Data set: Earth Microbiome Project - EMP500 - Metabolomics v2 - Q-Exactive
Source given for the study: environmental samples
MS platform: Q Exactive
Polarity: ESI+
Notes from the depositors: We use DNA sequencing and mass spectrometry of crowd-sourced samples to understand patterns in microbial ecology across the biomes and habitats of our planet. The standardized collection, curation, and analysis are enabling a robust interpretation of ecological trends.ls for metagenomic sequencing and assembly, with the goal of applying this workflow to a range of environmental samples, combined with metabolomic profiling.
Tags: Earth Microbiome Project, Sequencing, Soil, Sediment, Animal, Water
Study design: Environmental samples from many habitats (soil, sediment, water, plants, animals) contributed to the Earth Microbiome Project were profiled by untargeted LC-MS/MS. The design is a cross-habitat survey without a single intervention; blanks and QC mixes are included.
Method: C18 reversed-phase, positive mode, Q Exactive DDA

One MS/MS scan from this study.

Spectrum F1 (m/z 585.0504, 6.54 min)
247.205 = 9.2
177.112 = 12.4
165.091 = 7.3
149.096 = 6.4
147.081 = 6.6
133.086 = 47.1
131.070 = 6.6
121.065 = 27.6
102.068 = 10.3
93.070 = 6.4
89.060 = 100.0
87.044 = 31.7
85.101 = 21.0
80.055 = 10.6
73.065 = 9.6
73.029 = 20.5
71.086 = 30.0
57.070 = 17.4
Small ions: 149.096 C10H13O+, 133.086 C6H13O3+, 131.070 C6H11O3+, 121.065 C8H9O+, 93.070 C7H9+, 89.060 C4H9O2+, 87.044 C4H7O2+, 85.101 C6H13+, 73.065 C4H9O+, 73.029 C3H5O2+, 71.086 C5H11+, 57.070 C4H9+. Tentative formulas, best first: C26H17O16+, score 0.86.
